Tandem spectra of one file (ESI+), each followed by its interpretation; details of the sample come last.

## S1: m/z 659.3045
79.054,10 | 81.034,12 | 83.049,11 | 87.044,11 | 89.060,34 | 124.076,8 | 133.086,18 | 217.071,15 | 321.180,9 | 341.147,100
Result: Ion formula probably C34H44N4NaO8+. Another ion of the same compound would help confirm this. Retention time: 3.6 min.

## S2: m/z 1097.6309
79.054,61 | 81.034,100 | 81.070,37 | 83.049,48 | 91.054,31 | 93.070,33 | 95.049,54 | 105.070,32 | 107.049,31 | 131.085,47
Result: Tentatively OCCOCCOCCOCCOCCOCCOCCOCCOCCOCCOCCOCCOCCOCCOCCOCCOCCOCCOCCOCCOCCOCCOCCOCCO (C48H98O25, [M+Na]+). Another ion of the same compound would help confirm this. Retention time: 3.7 min.

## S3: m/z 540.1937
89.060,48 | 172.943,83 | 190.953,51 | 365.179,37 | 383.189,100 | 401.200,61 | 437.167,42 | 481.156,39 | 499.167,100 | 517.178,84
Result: Low-mass fragments fit 89.060 C4H9O2+. Possible markers: 89.060 (polyethylene glycol unit). Formula: undetermined. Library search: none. Retention time: 3.7 min.

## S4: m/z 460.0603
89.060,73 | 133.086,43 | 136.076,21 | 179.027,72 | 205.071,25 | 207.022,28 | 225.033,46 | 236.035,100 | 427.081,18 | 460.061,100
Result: Low-mass fragments fit 89.060 C4H9O2+. Possible markers: 89.060 (polyethylene glycol unit). Tentative formulas, best first: C23H14N3O6S+ (90% of fragment height). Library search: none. Retention time: 3.7 min.

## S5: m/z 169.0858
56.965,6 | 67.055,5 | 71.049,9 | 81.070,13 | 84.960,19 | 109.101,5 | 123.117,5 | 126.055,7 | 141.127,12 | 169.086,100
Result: Low-mass fragments fit 126.055 C6H8NO2+, 109.101 C8H13+, 81.070 C6H9+, 71.049 C4H7O+, 67.055 C5H7+. Formula: undetermined. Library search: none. Retention time: 3.7 min.

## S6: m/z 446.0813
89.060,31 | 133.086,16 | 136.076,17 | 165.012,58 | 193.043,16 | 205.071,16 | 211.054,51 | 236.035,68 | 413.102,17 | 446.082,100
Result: Low-mass fragments fit 136.076 C8H10NO+, 89.060 C4H9O2+. Possible markers: 136.076 (tyrosine immonium), 89.060 (polyethylene glycol unit). Formula: undetermined. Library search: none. Retention time: 3.8 min.

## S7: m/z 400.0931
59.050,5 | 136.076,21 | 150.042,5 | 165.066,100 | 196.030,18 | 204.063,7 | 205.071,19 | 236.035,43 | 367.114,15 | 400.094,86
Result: Low-mass fragments fit 136.076 C8H10NO+, 59.050 C3H7O+. Possible markers: 136.076 (tyrosine immonium). Tentative formulas, best first: C17H17F3N3O3S+ (97% of fragment height). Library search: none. Retention time: 3.8 min.

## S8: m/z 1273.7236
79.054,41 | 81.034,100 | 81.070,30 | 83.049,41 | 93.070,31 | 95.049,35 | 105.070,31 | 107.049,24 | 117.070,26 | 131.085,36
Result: Low-mass fragments fit 131.085 C10H11+, 117.070 C9H9+, 105.070 C8H9+, 93.070 C7H9+, 83.049 C5H7O+, 81.070 C6H9+, 81.034 C5H5O+, 79.054 C6H7+. Formula: undetermined. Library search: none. Retention time: 3.8 min.

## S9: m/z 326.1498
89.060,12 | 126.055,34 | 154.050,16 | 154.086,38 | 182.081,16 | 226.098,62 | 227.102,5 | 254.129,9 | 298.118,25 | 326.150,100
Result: Precursor loses C2H4 to 298.118. Low-mass fragments fit 154.086 C8H12NO2+, 154.050 C7H8NO3+, 126.055 C6H8NO2+, 89.060 C4H9O2+. Possible markers: 89.060 (polyethylene glycol unit). Tentative formulas, best first: C18H20N3O3+ (88% of fragment height). Top candidate: [M+H]+ of C18H19N3O3. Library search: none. Retention time: 3.9 min.

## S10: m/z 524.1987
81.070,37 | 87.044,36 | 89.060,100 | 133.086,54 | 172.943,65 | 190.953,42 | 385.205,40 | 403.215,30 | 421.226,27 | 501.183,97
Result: Low-mass fragments fit 89.060 C4H9O2+, 87.044 C4H7O2+, 81.070 C6H9+. Possible markers: 89.060 (polyethylene glycol unit). Formula: undetermined. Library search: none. Retention time: 4.1 min.

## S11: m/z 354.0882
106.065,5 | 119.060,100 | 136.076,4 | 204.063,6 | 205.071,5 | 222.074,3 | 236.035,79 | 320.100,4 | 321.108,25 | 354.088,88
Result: Likely Cc1c(OCC(F)(F)F)ccnc1CSc1nc2ccccc2[nH]1 (C16H14F3N3OS, [M+H]+). Retention time: 4.2 min.
Ranked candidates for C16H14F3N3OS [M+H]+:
0.82 Cc1c(OCC(F)(F)F)ccnc1CSc1nc2ccccc2[nH]1
0.18 other

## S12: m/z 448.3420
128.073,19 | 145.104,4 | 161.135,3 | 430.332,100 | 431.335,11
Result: Precursor loses H2O to 430.332. Composition C27H46NO4+; not identified further. This scan alone may not settle the call. Retention time: 4.4 min.

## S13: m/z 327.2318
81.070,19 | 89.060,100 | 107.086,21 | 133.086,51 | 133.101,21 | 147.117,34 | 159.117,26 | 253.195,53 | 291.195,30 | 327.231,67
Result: Ion formula probably C22H31O2+. Retention time: 4.4 min.

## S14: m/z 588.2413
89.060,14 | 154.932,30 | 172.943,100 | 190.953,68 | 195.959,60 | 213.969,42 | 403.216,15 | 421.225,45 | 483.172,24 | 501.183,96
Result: Low-mass fragments fit 89.060 C4H9O2+. Formula: undetermined. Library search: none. Retention time: 4.4 min.

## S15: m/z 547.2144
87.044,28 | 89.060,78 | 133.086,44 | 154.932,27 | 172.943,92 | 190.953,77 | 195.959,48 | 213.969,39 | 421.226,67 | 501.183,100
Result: Low-mass fragments fit 89.060 C4H9O2+, 87.044 C4H7O2+. Possible markers: 89.060 (polyethylene glycol unit). Formula: undetermined. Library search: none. Retention time: 4.5 min.

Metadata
Source: Homo sapiens
Acquired on: Q Exactive
Study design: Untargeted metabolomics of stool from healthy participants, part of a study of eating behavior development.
Sample: material: stool; extract: ethanol-water (9:1); method: C18 RP-UHPLC, Q Exactive, positive mode; clinical group: healthy
Data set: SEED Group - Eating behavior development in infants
Keywords: Metabolomics
Repository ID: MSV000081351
